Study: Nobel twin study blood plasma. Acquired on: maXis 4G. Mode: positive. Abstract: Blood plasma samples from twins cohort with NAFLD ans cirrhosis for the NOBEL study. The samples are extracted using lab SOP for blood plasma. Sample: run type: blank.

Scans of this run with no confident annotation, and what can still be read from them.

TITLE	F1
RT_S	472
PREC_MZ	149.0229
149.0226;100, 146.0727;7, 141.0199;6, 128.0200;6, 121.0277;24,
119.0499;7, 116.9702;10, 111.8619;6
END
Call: Best ion formula, uncertain: C8H5O3+.

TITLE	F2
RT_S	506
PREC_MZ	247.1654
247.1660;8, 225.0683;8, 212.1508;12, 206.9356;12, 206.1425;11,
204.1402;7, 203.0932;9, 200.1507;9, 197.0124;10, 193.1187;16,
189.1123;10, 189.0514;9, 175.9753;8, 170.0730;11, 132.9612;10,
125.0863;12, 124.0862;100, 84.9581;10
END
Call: Best ion formula, uncertain: C11H23N2O4+. Much of the strong signal is not assigned to this ion.

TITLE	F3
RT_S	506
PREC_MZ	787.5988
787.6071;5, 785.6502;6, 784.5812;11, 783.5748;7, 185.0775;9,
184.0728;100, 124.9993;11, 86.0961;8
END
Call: Best ion formula, uncertain: C44H85NO8P+. The selected precursor is its M+1 isotope peak.

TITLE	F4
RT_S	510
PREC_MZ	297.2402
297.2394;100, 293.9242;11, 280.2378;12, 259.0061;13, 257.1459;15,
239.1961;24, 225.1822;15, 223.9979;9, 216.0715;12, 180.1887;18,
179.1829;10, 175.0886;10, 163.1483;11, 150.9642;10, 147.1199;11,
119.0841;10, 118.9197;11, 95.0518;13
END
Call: Best ion formula, uncertain: C18H33O3+. This scan alone may not settle the call.

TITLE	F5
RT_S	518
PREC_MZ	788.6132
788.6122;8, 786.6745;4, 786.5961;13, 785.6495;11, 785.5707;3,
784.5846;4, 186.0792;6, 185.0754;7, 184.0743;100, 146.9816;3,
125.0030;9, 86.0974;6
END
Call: C44H87NO8P+; most likely C44H86NO8P as [M+H]+. No structure assigned. Class: Glycerophospholipids. This scan alone may not settle the call.
Annotated peaks: m/z 184.0743 C12H10NO+ | m/z 788.6122 C44H87NO8P+ (precursor)

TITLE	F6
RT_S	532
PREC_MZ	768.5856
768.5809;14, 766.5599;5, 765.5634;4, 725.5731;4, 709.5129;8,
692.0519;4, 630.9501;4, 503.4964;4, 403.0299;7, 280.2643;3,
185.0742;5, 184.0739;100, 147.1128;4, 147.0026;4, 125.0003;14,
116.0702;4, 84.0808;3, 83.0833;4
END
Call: Likely the lipid PC O-36:4 (C44H82NO7P, [M+H]+).
Annotated peaks: m/z 116.0702 C5H10NO2+ | m/z 125.0003 C2H6O4P+ | m/z 709.5129 C41H74O7P+ | m/z 768.5809 C44H83NO7P+ (precursor)

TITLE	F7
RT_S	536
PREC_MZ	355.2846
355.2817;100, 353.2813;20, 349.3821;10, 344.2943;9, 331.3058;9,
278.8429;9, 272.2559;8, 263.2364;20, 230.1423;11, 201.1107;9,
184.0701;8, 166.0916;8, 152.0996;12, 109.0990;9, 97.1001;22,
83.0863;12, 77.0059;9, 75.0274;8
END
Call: Fragments with one fitting formula: 97.1001 C7H13+, 83.0863 C6H11+.

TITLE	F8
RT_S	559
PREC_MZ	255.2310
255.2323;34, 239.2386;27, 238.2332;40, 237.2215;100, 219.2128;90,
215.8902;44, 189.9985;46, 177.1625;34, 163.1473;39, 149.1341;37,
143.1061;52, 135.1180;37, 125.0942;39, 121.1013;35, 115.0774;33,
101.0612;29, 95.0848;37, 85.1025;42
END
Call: C16H31O2+; most likely C16H30O2 as [M+H]+. No structure assigned.

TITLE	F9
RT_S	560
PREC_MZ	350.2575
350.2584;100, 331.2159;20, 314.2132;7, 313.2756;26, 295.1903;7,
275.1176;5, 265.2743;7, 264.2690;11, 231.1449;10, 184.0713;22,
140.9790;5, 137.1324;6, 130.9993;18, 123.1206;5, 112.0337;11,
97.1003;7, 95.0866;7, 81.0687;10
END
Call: Fragments with one fitting formula: 137.1324 C10H17+, 97.1003 C7H13+.

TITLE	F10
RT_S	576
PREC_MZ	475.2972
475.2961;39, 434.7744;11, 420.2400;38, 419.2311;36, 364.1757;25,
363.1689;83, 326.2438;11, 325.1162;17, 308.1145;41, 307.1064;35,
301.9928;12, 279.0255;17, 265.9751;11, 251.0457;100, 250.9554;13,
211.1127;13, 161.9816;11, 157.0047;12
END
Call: Best ion formula, uncertain: C28H44O4P+. Class: Organic phosphoric acids and derivatives.
Annotated peaks: m/z 157.0047 C6H6O3P+ | m/z 251.0457 C12H12O4P+ | m/z 307.1064 C16H20O4P+ | m/z 308.1145 C16H21O4P+• | m/z 363.1689 C20H28O4P+ | m/z 419.2311 C24H36O4P+ | m/z 420.2400 C24H37O4P+• | m/z 475.2961 C28H44O4P+ (precursor)
Candidates for C28H43O4P [M+H]+, with the chance of each: CC(C)(C)CC(C)(C)c1ccc(OP(=O)(O)Oc2ccc(C(C)(C)CC(C)(C)C)cc2)cc1: 0.20 | bis(2,4-ditert-butylphenyl) hydrogen phosphate, CC(C)(C)c1ccc(OP(=O)(O)Oc2ccc(C(C)(C)C)cc2C(C)(C)C)c(C(C)(C)C)c1: 0.10 | bis(4-tert-butylphenyl) 2-ethylhexyl phosphate, CCCCC(CC)COP(=O)(Oc1ccc(C(C)(C)C)cc1)Oc1ccc(C(C)(C)C)cc1: 0.09 | bis(4-octylphenyl) hydrogen phosphate, CCCCCCCCc1ccc(OP(=O)(O)Oc2ccc(CCCCCCCC)cc2)cc1: 0.08 | other: 0.53

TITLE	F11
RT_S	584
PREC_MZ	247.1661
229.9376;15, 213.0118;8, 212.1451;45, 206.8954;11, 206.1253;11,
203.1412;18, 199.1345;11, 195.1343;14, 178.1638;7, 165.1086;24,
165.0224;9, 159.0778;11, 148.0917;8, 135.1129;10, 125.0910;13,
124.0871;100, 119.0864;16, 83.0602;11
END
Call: Best ion formula, uncertain: C12H19N6+.

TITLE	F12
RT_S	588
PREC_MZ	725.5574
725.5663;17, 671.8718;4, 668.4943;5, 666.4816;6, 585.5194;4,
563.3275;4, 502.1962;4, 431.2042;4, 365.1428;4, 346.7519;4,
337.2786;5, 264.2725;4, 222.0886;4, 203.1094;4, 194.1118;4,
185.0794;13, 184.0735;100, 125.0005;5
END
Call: C41H78N2O6P+; most likely C41H77N2O6P as [M+H]+. No structure assigned. Class: Sphingolipids.
Annotated peaks: m/z 125.0005 C2H6O4P+ | m/z 184.0735 C5H15NO4P+ | m/z 666.4816 C38H69NO6P+

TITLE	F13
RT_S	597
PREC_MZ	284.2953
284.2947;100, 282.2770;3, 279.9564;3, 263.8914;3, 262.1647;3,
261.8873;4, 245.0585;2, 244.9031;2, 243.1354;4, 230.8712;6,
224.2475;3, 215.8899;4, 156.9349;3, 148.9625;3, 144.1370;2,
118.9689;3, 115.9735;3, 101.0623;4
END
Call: Best ion formula, uncertain: C18H38NO+. This scan alone may not settle the call.

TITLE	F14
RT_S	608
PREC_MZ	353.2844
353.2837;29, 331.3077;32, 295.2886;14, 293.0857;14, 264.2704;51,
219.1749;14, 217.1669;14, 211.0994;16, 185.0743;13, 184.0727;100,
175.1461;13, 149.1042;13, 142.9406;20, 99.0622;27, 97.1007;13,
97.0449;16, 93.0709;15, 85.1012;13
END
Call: Fragments with one fitting formula: 97.1007 C7H13+, 85.1012 C6H13+.

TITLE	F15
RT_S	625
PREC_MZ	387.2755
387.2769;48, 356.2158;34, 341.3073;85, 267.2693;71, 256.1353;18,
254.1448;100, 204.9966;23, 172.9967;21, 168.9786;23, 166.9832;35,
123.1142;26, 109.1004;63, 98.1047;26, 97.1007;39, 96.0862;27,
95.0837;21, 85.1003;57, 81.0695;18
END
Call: Fragments with one fitting formula: 109.1004 C8H13+, 97.1007 C7H13+, 85.1003 C6H13+, 81.0695 C6H9+.

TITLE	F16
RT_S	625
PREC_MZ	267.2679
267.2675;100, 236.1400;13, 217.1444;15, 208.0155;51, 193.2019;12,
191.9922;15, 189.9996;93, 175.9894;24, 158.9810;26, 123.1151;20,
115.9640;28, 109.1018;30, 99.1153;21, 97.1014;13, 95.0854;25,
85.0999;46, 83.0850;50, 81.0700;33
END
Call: Best ion formula, uncertain: C18H35O+. Much of the strong signal is not assigned to this ion.

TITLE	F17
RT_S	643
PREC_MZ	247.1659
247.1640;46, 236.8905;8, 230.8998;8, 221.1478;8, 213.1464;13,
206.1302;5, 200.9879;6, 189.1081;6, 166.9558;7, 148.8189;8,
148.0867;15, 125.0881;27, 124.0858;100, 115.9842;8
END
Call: Best ion formula, uncertain: C12H19N6+. This scan alone may not settle the call.
Annotated peaks: m/z 124.0858 C6H10N3+ | m/z 148.0867 C8H10N3+ | m/z 247.1640 C12H19N6+ (precursor)

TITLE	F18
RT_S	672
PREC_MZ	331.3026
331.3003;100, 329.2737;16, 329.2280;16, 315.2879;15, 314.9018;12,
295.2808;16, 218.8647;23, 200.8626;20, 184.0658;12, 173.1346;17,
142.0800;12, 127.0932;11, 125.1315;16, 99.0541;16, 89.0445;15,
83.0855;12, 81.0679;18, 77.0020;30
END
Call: Neutral losses: 2 H2O to 295.2808. Fragments with one fitting formula: 125.1315 C9H17+, 83.0855 C6H11+.

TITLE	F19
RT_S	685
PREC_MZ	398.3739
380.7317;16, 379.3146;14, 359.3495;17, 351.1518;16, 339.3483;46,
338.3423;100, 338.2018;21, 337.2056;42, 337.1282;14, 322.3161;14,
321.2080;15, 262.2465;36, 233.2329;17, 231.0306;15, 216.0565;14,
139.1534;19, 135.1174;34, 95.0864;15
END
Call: Fragments with one fitting formula: 135.1174 C10H15+.

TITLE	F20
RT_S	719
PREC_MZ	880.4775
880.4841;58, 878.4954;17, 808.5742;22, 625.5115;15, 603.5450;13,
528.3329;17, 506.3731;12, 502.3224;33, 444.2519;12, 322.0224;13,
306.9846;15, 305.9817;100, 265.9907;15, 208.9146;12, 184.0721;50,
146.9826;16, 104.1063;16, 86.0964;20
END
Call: Fragments with one fitting formula: 104.1063 C5H14NO+, 86.0964 C5H12N+.

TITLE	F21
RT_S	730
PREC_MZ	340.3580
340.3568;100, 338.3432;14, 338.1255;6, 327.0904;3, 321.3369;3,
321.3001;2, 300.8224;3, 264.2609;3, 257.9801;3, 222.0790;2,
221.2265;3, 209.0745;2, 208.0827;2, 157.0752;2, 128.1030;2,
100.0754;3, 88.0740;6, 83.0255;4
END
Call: Best ion formula, uncertain: C22H46NO+.

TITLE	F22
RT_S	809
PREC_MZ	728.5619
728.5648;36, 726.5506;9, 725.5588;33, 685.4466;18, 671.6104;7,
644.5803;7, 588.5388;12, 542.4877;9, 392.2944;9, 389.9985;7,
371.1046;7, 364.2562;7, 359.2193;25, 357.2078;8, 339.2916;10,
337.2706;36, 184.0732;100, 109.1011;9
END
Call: Best ion formula, uncertain: C41H79NO7P+.
Annotated peaks: m/z 109.1011 C8H13+ | m/z 184.0732 C5H15NO4P+ | m/z 337.2706 C21H37O3+ | m/z 339.2916 C24H37N+• | m/z 392.2944 C27H38NO+ | m/z 728.5648 C41H79NO7P+ (precursor)

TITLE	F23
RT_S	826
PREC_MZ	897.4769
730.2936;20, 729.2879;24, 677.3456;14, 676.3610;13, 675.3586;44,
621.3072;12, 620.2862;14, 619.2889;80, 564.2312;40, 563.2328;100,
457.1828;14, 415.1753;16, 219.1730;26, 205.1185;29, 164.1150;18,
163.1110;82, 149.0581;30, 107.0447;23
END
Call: Best ion formula, uncertain: C53H69O12+.
Annotated peaks: m/z 163.1110 C11H15O+ | m/z 219.1730 C15H23O+ | m/z 415.1753 C23H27O7+ | m/z 457.1828 C25H29O8+ | m/z 564.2312 C32H36O9+• | m/z 619.2889 C36H43O9+ | m/z 621.3072 C36H45O9+ | m/z 677.3456 C43H49O7+ | m/z 729.2879 C41H45O12+ | m/z 730.2936 C41H46O12+•
Candidates for C53H68O12 [M+H]+, with the chance of each: CC(C)(C)c1cc(CCC(=O)OCC(COC(=O)CCc2ccc(O)cc2)(COC(=O)CCc2ccc(O)cc2)COC(=O)CCc2cc(C(C)(C)C)c(O)c(C(C)(C)C)c2)ccc1O (in silico): 0.14 | other: 0.86

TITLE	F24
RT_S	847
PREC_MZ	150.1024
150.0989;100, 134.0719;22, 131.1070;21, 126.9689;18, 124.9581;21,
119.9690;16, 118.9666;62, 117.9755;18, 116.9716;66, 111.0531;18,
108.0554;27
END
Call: Neutral losses: C3H6 to 108.0554.

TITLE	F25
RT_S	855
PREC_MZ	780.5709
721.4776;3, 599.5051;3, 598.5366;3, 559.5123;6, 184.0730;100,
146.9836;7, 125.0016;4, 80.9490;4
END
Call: Best ion formula, uncertain: C43H84KNO6P+. Another ion of the same compound would help confirm this.
